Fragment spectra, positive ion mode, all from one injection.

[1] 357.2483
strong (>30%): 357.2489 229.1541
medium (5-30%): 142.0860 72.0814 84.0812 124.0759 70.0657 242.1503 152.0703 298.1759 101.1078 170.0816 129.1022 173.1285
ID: Tentative composition C17H33N4O4+. The call may need more than this one scan. It comes off at 11.6 min. Energy setting: 35.
Annotated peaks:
  70.0657: C4H8N+
  72.0814: C4H10N+
  84.0812: C5H10N+
  101.1078: C5H13N2+
  124.0759: C7H10NO+
  129.1022: C6H13N2O+
  142.0860: C7H12NO2+
  152.0703: C8H10NO2+
  170.0816: C8H12NO3+
  173.1285: C8H17N2O2+
  229.1541: C11H21N2O3+
  242.1503: C11H20N3O3+
  298.1759: C14H24N3O4+
  357.2489: C17H33N4O4+ precursor

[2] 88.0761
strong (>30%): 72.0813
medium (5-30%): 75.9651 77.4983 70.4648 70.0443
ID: Ion formula C4H10NO+; adduct and structure open. This scan alone may not settle the call. It comes off at 11.6 min. Energy setting: 35.

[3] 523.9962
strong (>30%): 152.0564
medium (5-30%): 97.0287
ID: [M+H]+ of C10H16N5O14P3; best candidate, uncertain: Guanosine triphosphate, Nc1nc2c(ncn2C2OC(COP(=O)(O)OP(=O)(O)OP(=O)(O)O)C(O)C2O)c(=O)[nH]1. Class: Purine nucleotides. It comes off at 11.7 min. Energy setting: 35.
Possible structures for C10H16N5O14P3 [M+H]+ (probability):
  Guanosine triphosphate, Nc1nc2c(ncn2C2OC(COP(=O)(O)OP(=O)(O)OP(=O)(O)O)C(O)C2O)c(=O)[nH]1 0.64
  N=c1nc(O)c2ncn(C3OC(COP(=O)(O)OP(=O)(O)O)C(OP(=O)(O)O)C3O)c2[nH]1 0.05
  8-hydroxy-ATP, Nc1ncnc2c1nc(O)n2C1OC(COP(=O)(O)OP(=O)(O)OP(=O)(O)O)C(O)C1O 0.05
  something else 0.26
Annotated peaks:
  97.0287: C5H5O2+

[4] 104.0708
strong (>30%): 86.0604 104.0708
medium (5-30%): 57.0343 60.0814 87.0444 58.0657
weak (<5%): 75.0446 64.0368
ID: [M+H]+ of C4H9NO2; best candidate, uncertain: 3-aminoisobutanoic acid, CC(CN)C(=O)O. It comes off at 11.5 min. Energy setting: 35.
Possible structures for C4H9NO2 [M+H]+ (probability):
  3-aminoisobutanoic acid, CC(CN)C(=O)O 0.61
  something else 0.39
Annotated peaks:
  57.0343: C3H5O+
  58.0657: C3H8N+
  60.0814: C3H10N+
  75.0446: C3H7O2+
  86.0604: C4H8NO+
  87.0444: C4H7O2+
  104.0708: C4H10NO2+ precursor

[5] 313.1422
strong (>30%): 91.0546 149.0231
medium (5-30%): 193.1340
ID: Likely Benzyl butyl phthalate, CCCCOC(=O)c1ccccc1C(=O)OCc1ccccc1 or a close isomer (C19H20O4, [M+H]+). Class: Benzene and substituted derivatives. It comes off at 11.5 min. Energy setting: 35.
Possible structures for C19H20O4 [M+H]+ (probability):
  Benzyl butyl phthalate, CCCCOC(=O)c1ccccc1C(=O)OCc1ccccc1 0.86
  something else 0.14
Annotated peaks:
  91.0546: C7H7+
  149.0231: C8H5O3+

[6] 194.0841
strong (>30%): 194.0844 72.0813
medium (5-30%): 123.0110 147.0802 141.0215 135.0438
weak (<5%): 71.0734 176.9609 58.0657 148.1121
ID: Tentative composition C7H16NO3S+. It comes off at 11.7 min. Energy setting: 35.
Annotated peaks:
  72.0813: C4H10N+
  123.0110: C3H7O3S+
  194.0844: C7H16NO3S+ precursor

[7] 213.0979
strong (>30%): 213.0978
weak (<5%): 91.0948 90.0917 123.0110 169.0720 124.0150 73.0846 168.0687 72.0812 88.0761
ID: Ion formula C7H18NO4S+; adduct and structure open. What was isolated is the M+1 isotope of that ion. It comes off at 11.5 min. Energy setting: 35.

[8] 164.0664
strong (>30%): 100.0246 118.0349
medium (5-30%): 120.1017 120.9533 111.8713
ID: Reads as magnesium adduct ion (MgC6H10N3O+). This scan alone may not settle the call. It comes off at 11.7 min. Energy setting: 35.

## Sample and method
Sample origin: Mus musculus
Instrument: Thermo Q Exactive Orbitrap
Treatment: 13C-glucose infusion of dam for 3 hours
Genotype: wild type dam
Time: embryonic day 15
Health: normal pregnancy (euglycemic)
Material: fetal brain
Title: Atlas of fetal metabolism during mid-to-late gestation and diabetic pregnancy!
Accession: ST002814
